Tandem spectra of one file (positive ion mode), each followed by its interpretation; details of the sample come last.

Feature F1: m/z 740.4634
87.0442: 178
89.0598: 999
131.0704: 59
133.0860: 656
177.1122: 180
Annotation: Small ions: 133.0860 C6H13O3+, 131.0704 C6H11O3+, 89.0598 C4H9O2+, 87.0442 C4H7O2+. Retention 5.0 min.

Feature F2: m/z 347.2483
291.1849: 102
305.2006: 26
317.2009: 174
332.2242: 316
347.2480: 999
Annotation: Unassigned. Retention 5.0 min.

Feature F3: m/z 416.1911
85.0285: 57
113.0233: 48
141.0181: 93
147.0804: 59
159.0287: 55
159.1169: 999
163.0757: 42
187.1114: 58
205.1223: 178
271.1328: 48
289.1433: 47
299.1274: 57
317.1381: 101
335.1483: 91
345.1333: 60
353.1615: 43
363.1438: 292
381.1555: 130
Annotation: Small ions: 159.1169 C12H15+, 85.0285 C4H5O2+. Retention 5.0 min.

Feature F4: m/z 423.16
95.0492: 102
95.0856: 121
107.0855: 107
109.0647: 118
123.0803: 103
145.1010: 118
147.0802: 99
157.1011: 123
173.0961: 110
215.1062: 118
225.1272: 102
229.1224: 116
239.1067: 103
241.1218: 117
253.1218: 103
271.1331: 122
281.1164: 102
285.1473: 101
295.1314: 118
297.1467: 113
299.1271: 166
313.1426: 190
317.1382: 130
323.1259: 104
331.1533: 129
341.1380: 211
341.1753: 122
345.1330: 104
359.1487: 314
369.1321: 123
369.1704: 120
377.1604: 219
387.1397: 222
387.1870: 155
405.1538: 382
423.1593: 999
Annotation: Likely metal adduct ion. Retention 5.1 min.

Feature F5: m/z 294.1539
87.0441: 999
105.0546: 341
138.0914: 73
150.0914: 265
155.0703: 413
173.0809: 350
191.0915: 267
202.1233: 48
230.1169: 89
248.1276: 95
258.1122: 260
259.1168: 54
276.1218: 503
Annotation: Small ions: 173.0809 C8H13O4+, 150.0914 C9H12NO+, 138.0914 C8H12NO+, 105.0546 C4H9O3+, 87.0441 C4H7O2+. Retention 5.1 min.

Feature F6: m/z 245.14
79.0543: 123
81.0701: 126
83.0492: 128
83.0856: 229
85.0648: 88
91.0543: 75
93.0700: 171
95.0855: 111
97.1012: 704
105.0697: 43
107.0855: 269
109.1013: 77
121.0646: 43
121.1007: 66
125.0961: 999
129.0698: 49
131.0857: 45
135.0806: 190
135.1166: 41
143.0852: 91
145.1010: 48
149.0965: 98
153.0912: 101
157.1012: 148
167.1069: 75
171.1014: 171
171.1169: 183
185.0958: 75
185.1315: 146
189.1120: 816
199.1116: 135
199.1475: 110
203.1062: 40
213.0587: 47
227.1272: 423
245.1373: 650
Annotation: Small ions: 171.1169 C13H15+, 171.1014 C9H15O3+, 167.1069 C10H15O2+, 153.0912 C9H13O2+, 125.0961 C8H13O+, 121.1007 C9H13+, 109.1013 C8H13+, 107.0855 C8H11+, 97.1012 C7H13+, 95.0855 C7H11+, 93.0700 C7H9+, 85.0648 C5H9O+, 83.0856 C6H11+, 83.0492 C5H7O+, 81.0701 C6H9+, 79.0543 C6H7+. Retention 5.1 min.

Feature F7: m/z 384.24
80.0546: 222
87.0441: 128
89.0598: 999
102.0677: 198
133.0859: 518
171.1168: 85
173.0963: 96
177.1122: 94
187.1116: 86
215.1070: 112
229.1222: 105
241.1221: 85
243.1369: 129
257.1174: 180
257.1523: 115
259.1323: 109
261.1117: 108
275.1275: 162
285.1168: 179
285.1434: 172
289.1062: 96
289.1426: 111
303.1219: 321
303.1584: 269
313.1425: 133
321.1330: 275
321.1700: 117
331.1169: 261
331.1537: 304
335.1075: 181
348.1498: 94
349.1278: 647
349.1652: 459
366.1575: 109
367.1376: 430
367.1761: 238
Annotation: Probably not a sample metabolite as such: calcium adduct ion, CaC17H39NO4Na+. Retention 5.1 min.

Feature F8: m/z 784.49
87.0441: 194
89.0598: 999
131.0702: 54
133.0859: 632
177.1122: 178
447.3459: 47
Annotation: Small ions: 133.0859 C6H13O3+, 131.0702 C6H11O3+, 89.0598 C4H9O2+, 87.0441 C4H7O2+. Retention 5.1 min.

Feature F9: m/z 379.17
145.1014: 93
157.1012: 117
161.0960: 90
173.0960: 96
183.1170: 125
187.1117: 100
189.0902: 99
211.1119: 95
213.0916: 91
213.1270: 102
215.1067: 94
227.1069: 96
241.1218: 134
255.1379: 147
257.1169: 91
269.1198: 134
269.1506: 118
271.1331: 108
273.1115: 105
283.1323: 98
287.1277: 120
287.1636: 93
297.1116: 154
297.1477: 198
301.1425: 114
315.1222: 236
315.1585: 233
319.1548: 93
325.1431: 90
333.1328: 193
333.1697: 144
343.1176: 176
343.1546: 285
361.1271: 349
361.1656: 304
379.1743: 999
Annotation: Probably not a sample metabolite as such: calcium adduct ion, CaC15H33NO5S+. Retention 5.2 min.

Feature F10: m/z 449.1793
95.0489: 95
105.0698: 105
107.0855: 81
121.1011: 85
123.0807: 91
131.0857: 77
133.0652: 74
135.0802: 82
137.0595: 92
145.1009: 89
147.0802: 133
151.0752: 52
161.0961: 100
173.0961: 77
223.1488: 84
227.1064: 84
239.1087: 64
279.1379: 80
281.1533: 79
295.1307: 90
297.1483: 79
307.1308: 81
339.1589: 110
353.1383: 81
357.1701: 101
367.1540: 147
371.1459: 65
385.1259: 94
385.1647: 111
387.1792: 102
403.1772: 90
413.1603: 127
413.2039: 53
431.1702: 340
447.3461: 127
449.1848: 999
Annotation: Small ions: 145.1009 C11H13+, 135.0802 C9H11O+, 131.0857 C10H11+, 123.0807 C8H11O+, 121.1011 C9H13+, 107.0855 C8H11+, 105.0698 C8H9+, 95.0489 C6H7O+. Retention 5.2 min.

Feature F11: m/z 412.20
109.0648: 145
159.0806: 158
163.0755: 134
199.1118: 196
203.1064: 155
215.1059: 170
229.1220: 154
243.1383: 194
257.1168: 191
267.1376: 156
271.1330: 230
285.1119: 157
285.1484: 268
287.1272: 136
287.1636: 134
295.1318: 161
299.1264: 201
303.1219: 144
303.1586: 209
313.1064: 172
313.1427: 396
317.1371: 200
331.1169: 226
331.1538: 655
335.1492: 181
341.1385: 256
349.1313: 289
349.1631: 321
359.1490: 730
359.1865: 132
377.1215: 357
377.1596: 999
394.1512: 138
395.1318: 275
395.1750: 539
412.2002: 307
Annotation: Small ions: 109.0648 C7H9O+. Retention 5.2 min.

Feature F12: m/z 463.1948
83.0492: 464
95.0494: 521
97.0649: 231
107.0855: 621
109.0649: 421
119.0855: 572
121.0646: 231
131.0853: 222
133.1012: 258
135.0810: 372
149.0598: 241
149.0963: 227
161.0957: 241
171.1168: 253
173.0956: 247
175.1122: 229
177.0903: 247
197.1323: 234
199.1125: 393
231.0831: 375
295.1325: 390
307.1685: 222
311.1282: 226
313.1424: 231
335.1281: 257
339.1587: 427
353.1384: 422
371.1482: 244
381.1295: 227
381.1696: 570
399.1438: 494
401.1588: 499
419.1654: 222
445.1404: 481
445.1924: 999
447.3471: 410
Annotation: Small ions: 171.1168 C13H15+, 149.0963 C10H13O+, 135.0810 C9H11O+, 133.1012 C10H13+, 131.0853 C10H11+, 121.0646 C8H9O+, 119.0855 C9H11+, 109.0649 C7H9O+, 107.0855 C8H11+, 97.0649 C6H9O+, 95.0494 C6H7O+, 83.0492 C5H7O+. Retention 5.2 min.

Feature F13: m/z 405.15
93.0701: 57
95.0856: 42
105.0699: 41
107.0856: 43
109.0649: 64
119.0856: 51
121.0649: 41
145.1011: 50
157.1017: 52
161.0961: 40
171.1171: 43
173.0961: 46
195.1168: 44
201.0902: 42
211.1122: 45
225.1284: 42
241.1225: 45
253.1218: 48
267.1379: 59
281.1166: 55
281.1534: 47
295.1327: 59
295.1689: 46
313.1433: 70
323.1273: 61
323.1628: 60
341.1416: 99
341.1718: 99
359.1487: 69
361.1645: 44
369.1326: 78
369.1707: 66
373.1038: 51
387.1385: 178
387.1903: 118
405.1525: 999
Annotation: Likely metal adduct ion. Retention 5.2 min.

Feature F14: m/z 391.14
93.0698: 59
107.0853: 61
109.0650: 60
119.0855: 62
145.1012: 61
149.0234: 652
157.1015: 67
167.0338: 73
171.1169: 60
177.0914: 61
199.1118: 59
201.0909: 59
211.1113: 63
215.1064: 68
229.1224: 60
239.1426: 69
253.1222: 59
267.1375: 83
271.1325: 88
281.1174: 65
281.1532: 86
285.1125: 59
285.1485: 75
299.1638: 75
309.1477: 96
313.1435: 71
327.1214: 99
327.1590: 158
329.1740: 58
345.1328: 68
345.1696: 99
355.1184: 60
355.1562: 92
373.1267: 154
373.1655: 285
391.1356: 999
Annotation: Small ions: 171.1169 C13H15+, 157.1015 C12H13+, 145.1012 C11H13+, 119.0855 C9H11+, 109.0650 C7H9O+, 107.0853 C8H11+, 93.0698 C7H9+. Retention 5.2 min.

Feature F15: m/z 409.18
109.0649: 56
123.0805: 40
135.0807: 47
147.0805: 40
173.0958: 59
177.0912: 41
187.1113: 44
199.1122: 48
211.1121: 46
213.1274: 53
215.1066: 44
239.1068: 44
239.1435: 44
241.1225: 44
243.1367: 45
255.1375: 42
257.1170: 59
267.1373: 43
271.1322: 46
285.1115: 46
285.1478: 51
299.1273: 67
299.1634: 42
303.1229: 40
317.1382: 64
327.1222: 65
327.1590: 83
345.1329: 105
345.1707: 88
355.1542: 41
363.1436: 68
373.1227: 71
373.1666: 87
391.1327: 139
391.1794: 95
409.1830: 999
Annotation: Probably not a sample metabolite as such: calcium adduct ion, CaC16H35NO6S+. Retention 5.2 min.

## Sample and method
Source given for the study: environmental samples
Mass spectrometer: Q Exactive
Study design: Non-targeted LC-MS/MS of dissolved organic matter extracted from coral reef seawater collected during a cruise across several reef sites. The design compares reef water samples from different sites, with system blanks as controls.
Extract: PPL solid phase extraction
Material: coral reef seawater dissolved organic matter
Setting: coral reef
Study: Coral Reef DOM - HRAMP
Keywords: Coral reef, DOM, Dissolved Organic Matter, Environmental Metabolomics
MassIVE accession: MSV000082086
